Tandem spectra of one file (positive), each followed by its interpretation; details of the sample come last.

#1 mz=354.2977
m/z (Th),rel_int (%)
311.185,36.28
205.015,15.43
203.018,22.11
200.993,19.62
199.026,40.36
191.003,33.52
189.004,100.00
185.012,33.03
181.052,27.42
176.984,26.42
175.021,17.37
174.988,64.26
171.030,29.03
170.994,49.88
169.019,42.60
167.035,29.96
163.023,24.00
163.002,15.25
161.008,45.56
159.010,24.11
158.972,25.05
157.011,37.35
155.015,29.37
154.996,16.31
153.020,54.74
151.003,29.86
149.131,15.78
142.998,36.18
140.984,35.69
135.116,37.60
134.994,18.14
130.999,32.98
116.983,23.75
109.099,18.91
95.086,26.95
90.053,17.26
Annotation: Ion formula probably C21H40NO3+. A better scan would help confirm this. Some main peaks are unassigned, so the spectrum may be mixed. RT = 7.8 min

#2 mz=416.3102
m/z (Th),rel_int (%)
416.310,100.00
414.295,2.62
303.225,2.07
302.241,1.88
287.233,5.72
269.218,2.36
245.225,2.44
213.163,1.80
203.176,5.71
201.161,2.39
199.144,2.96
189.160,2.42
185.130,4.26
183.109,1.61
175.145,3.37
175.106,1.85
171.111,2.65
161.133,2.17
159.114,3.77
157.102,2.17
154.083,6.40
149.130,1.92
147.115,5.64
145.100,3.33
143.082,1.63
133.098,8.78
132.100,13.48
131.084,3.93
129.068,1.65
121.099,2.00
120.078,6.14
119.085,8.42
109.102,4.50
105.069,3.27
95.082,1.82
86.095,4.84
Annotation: A weak lead: FA 18:2 amide of leucine, C24H43NO3, [M+Na]+. RT = 7.9 min

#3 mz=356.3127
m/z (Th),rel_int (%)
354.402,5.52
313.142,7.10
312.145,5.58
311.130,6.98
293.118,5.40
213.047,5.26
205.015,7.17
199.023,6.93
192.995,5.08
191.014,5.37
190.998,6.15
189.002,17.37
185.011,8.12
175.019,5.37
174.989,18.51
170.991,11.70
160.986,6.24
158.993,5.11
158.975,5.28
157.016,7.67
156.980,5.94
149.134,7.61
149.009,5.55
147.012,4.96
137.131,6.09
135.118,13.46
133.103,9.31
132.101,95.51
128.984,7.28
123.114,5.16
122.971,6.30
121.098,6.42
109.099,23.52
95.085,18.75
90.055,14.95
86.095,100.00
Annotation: Likely formula C21H41NO3 ([M+H]+, ion C21H42NO3+). RT = 7.8 min.
Chance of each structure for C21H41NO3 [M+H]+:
  3-methyl-2-(pentadecanoylamino)pentanoic acid, CCCCCCCCCCCCCCC(=O)NC(C(=O)O)C(C)CC (12%)
  none of these (88%)

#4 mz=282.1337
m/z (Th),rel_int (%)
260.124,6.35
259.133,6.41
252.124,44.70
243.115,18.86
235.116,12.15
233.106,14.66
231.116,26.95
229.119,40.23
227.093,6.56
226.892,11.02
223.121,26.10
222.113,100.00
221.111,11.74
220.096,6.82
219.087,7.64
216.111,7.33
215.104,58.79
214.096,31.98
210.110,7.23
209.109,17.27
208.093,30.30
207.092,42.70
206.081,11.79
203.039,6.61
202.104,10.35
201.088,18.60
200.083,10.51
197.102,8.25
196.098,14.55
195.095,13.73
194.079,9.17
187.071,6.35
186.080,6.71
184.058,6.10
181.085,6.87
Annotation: Neutral losses: CH2O to 252.124, C2H4O2 to 222.113. RT = 7.8 min

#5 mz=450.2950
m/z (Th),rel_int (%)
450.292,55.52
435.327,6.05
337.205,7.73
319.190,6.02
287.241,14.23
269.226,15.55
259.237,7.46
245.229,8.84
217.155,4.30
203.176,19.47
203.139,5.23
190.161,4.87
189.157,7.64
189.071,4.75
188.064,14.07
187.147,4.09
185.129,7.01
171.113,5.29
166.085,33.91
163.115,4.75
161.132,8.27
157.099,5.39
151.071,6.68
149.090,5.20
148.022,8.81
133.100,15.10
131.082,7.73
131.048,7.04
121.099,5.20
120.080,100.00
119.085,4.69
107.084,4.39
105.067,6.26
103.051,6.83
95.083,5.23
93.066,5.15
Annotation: Likely formula C27H41NO3 ([M+Na]+, ion C27H41NNaO3+). Likely class: Carboxylic acids and derivatives. This ion alone may not settle the call. RT = 7.9 min

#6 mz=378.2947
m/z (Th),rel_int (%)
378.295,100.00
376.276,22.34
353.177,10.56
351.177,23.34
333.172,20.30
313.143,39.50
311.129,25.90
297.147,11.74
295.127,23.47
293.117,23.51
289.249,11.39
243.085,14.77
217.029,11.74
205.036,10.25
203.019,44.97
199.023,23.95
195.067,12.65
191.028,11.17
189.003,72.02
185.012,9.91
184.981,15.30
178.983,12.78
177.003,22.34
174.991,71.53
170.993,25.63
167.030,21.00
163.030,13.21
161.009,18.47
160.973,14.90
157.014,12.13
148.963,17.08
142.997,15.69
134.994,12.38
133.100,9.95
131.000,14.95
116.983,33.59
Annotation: Composition C21H41NNaO3+; not identified further. This ion alone may not settle the call. Some main peaks are unassigned, so the spectrum may be mixed. RT = 7.8 min

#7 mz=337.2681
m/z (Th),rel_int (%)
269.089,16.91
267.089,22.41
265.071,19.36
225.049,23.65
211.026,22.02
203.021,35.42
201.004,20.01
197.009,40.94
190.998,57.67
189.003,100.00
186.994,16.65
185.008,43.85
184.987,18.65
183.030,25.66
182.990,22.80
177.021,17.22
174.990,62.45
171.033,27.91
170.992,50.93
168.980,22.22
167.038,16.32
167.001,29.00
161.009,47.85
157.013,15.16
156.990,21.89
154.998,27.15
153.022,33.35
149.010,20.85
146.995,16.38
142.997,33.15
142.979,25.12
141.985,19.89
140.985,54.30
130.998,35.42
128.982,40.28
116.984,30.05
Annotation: Composition C19H38NaO3+; not identified further. This ion alone may not settle the call. Some main peaks are unassigned, so the spectrum may be mixed. RT = 8.0 min

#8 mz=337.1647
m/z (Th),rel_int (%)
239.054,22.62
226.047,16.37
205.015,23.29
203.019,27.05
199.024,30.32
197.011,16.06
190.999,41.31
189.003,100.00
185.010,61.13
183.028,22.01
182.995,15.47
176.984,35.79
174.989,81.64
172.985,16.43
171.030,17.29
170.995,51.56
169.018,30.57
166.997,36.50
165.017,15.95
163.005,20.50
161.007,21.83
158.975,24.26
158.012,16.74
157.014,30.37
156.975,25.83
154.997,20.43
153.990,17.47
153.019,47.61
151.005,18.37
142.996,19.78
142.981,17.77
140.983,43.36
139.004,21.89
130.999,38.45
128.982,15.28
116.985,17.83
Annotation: Reads as metal adduct ion. RT = 8.0 min

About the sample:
Organism or sample type: Mus musculus
MS platform: impact
Method: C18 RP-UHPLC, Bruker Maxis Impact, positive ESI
Health: healthy
Extract: methanol-water (1:1)
Material: caecum tissue
Study: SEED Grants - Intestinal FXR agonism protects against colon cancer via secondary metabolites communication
